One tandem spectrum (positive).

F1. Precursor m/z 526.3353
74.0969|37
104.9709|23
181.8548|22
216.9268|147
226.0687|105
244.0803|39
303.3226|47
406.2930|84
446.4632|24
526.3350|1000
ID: Likely formula C26H49NO8 ([M+Na]+, ion C26H49NNaO8+). This ion alone may not settle the call. Confidence 0.74. Elutes at 10.6 min.

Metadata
Sample origin: Tolypothrix tenuis SAG 94.79
MS platform: Q Exactive HF
Sample: setting: shaking flask culture; material: culture supernatant; extract: solid phase extraction
Project: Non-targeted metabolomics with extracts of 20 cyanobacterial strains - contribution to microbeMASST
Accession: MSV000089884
